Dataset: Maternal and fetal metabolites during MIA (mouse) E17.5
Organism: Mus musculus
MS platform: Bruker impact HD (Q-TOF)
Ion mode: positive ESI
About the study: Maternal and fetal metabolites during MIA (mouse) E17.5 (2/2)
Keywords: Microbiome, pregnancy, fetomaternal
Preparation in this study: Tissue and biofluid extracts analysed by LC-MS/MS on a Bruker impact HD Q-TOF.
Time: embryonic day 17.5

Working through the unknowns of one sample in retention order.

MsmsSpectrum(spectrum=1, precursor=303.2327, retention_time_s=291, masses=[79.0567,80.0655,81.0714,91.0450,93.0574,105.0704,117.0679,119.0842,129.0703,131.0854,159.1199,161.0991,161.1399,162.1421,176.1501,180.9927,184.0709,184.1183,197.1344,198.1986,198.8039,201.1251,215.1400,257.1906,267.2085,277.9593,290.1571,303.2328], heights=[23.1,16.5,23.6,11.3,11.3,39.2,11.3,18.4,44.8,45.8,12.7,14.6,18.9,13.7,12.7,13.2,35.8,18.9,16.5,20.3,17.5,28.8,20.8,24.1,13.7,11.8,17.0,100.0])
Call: Losses from the precursor: C2H6O to 257.1906. Small ions: 131.0854 C10H11+, 129.0703 C10H9+. Formula: undetermined. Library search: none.

MsmsSpectrum(spectrum=2, precursor=426.3576, retention_time_s=303, masses=[85.0289,86.0328,111.0819,111.1126,144.1015,171.9892,209.1960,240.1765,247.2337,258.9913,265.2517,269.1859,297.2031,367.2873,368.2868,374.9469,379.3044,397.8624,426.3575], heights=[10.6,0.5,0.6,0.8,2.3,0.6,0.6,0.7,1.1,0.7,0.6,0.8,1.4,3.1,0.9,0.5,0.5,0.6,100.0], assignment=["C4H5O2+","","","","C7H14NO2+","","","","","","C18H33O+ (C7H15NO3 lost)","","","","","","","","precursor"])
Call: Best ion formula, uncertain: C25H48NO4+. A better scan would help confirm this.

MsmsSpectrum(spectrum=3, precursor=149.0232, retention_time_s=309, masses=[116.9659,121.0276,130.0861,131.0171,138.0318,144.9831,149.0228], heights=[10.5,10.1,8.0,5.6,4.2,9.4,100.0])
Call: Best ion formula, uncertain: C8H5O3+.

MsmsSpectrum(spectrum=4, precursor=504.3054, retention_time_s=317, masses=[79.0592,97.1015,105.0699,106.0852,117.0736,133.0841,145.9941,164.0099,176.9915,222.9192,234.9029,267.2669,284.7229,335.1769,337.2017,341.2968,366.9333,381.3127,441.0266,443.2397,444.9382,461.2648,463.2649,465.2009,474.6532,479.2343,495.2331,504.3062], heights=[4.8,5.9,4.0,5.2,4.3,6.1,5.9,9.0,5.9,5.5,4.2,4.5,6.6,4.5,4.8,15.2,5.7,7.1,4.8,11.1,4.2,52.9,7.3,5.5,5.2,4.3,6.7,100.0], assignment=["","C7H13+","C8H9+","C4H12NO2+","","","","","C3H7NaO5P+","","","C18H35O+","","","","","","C20H46O4P+ (C3H2NNaO3 lost)","","","","C21H43NaO7P+ (C2H5N lost)","","","","","","precursor"])
Call: Tentatively the lipid LPE 18:0 (C23H48NO7P, [M+Na]+).

MsmsSpectrum(spectrum=5, precursor=546.3534, retention_time_s=322, masses=[86.0974,89.0605,104.1077,105.1104,146.9752,162.9488,184.0743,199.1328,285.2835,309.1429,325.0379,341.3069,342.3078,367.0979,427.3967,447.8481,487.2783,488.2862,488.8311,489.2773,504.8846,506.3574,524.3652,529.3943,543.3460,543.8574,544.3375,546.3522], heights=[2.0,3.1,23.3,2.0,2.3,1.7,7.3,2.0,1.9,1.9,1.9,8.2,2.8,1.7,2.1,1.6,50.9,13.8,1.8,5.0,1.9,2.2,2.3,2.0,20.4,10.3,6.4,100.0], assignment=["","","C5H14NO+","","","","","C11H19O3+","","","","C24H39N+•","","","","","C23H45NaO7P+ (C3H9N lost)","","","","","","","","","","","precursor"])
Call: Probably LPC 18:0, C26H54NO7P, as [M+Na]+.

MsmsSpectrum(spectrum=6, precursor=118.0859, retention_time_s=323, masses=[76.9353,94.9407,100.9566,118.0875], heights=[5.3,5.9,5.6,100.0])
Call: Ion formula C5H12NO2+; adduct and structure open. A better scan would help confirm this.

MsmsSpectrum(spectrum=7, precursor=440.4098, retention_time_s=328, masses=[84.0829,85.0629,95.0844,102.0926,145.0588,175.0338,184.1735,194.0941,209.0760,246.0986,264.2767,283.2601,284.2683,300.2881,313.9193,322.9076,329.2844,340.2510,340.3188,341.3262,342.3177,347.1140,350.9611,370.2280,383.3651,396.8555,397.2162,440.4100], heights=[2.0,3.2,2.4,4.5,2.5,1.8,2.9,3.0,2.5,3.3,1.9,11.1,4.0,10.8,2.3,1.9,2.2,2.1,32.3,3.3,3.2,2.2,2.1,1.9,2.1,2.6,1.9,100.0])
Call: Best ion formula, uncertain: C27H54NO3+.

MsmsSpectrum(spectrum=8, precursor=526.3152, retention_time_s=333, masses=[85.1049,88.0394,95.0867,97.0985,104.1085,106.0292,106.0502,136.0571,155.0130,173.0215,184.0738,260.0521,267.2696,341.3043,342.3073,343.3137,354.2969,355.2993,421.2720,422.2732,423.2829,483.7690,508.3031,509.3080,511.2950,523.3226,524.3724,526.3118], heights=[1.8,15.4,1.7,1.9,2.1,2.0,25.0,1.8,7.3,10.6,11.9,8.7,3.1,100.0,22.7,1.9,8.2,5.0,16.7,4.0,2.0,1.9,25.6,6.9,1.9,2.0,27.5,55.6], assignment=["","C3H6NO2+","","","","","C3H8NO3+","","","C3H10O6P+","C5H15NO4P+","C6H15NO8P+","","C21H41O3+ (C3H8NO6P lost)","","","","","C21H42O6P+ (C3H7NO3 lost)","","","","C24H47NO8P+ (H2O lost)","","","","","precursor"])
Call: Tentatively the lipid LPS 18:0 (C24H48NO9P, [M+H]+).

MsmsSpectrum(spectrum=9, precursor=466.3292, retention_time_s=338, masses=[133.0881,142.0260,155.0103,172.1311,175.1504,178.0018,193.0420,198.0558,215.8268,216.7735,265.9855,294.3157,295.3232,312.3330,313.3272,338.2768,366.7968,367.0875,390.0959,392.2886,393.3146,416.9501,428.0940,433.3443,443.8617,448.3215,455.7553,466.3287], heights=[2.4,2.4,7.3,2.7,2.4,4.0,2.9,3.1,2.3,3.5,2.3,41.3,7.6,6.5,2.3,2.9,2.4,3.0,3.8,3.8,3.5,2.8,2.5,2.5,2.9,3.9,3.3,100.0], assignment=["","C2H9NO4P+","C3H8O5P+","","","","","","","","","C20H40N+ (C3H9O6P lost)","","","","","","","","","","","","","","","","precursor"])
Call: Tentatively the lipid LPE O-18:1 (C23H48NO6P, [M+H]+).

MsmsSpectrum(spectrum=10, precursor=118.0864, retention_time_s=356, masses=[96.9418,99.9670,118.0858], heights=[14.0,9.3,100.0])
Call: Best ion formula, uncertain: C5H12NO2+. A better scan would help confirm this.

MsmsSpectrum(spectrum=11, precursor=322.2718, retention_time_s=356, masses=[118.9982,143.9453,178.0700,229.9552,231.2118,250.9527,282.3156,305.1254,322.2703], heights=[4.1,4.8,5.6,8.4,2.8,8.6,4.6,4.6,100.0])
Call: Best ion formula, uncertain: C18H37NNaO2+. This ion alone may not settle the call.

MsmsSpectrum(spectrum=12, precursor=650.4374, retention_time_s=363, masses=[80.9485,84.0440,166.0570,168.0598,184.0750,185.0791,199.0703,224.9621,242.1138,249.1150,265.2745,273.1681,307.1124,308.8743,328.9430,365.1382,438.9728,458.0842,478.7299,520.8371,535.7318,536.8195,550.9062,568.7318,606.9852,634.5508,648.1298,650.4368], heights=[3.1,3.1,2.5,3.3,100.0,6.0,3.0,2.4,4.1,3.2,2.4,3.1,3.8,3.1,2.7,2.4,2.6,2.6,2.6,2.5,2.6,2.7,2.9,2.5,2.7,3.1,2.7,58.1], assignment=["","","","","C12H10NO+","","","","","","","","","","","","","","","","","","","","","","","precursor"])
Call: Tentatively the lipid PC 25:1;O (C33H64NO9P, [M+H]+). A better scan would help confirm this.

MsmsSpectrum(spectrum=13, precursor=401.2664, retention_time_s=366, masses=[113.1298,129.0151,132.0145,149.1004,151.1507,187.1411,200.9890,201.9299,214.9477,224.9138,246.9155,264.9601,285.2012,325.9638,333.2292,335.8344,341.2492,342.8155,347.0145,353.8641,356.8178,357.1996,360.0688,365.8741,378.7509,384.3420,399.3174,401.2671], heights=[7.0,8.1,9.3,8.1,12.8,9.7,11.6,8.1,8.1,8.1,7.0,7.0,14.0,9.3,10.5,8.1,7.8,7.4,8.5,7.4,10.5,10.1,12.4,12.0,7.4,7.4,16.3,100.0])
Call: Best ion formula, uncertain: C23H38NaO4+. This ion alone may not settle the call.

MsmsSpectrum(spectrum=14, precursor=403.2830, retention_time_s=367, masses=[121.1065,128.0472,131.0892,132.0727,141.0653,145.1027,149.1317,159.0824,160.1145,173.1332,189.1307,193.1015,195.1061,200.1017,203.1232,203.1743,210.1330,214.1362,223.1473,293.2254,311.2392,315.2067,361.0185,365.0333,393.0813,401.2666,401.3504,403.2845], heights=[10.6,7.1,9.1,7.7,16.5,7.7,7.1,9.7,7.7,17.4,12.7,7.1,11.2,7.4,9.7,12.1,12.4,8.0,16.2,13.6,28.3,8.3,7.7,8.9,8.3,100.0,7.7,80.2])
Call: Small ions: 149.1317 C11H17+, 141.0653 C6H9N2O2+. Formula: undetermined. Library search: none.

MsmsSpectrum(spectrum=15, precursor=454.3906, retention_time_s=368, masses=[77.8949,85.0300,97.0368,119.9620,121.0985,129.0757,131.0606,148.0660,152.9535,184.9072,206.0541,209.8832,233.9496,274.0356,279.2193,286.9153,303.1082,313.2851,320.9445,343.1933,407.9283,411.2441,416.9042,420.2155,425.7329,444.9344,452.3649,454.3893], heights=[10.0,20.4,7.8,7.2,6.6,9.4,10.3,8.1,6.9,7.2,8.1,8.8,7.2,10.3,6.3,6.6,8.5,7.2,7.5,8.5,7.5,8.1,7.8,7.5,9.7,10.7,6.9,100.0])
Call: Best ion formula, uncertain: C27H52NO4+. A better scan would help confirm this.

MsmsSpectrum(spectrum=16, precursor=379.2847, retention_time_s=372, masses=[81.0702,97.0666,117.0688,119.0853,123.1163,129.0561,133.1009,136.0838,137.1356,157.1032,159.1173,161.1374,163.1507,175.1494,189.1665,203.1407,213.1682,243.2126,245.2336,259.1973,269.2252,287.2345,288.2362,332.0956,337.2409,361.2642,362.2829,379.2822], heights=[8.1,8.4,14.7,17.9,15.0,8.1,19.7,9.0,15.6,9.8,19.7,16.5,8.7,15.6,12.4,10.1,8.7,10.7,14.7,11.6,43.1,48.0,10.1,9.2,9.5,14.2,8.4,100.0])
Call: Best ion formula, uncertain: C23H39O4+.

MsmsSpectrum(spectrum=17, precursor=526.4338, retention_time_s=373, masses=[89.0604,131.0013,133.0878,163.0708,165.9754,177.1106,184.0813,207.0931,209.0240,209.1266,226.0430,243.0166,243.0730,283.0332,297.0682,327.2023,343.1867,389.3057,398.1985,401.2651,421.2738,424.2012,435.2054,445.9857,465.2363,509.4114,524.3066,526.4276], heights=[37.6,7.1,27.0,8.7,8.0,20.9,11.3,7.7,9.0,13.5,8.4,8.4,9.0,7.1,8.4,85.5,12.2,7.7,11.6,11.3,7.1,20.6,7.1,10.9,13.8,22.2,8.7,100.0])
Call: Best ion formula, uncertain: C27H60NO8+. The call may need more than this one scan.

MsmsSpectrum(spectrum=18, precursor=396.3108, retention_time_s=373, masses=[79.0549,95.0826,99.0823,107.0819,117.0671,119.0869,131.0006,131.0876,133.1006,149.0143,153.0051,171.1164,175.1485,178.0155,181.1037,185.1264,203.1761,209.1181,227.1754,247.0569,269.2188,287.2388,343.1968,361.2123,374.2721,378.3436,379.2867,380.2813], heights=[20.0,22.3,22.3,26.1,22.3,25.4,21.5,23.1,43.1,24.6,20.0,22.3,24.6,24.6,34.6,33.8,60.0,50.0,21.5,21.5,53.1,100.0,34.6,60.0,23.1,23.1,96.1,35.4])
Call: Ion formula C23H42NO4+; adduct and structure open. Much of the strong signal is not assigned to this ion.

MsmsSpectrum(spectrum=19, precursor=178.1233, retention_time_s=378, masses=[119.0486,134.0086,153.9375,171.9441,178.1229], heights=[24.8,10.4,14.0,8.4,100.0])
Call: Best ion formula, uncertain: C11H16NO+. A better scan would help confirm this.
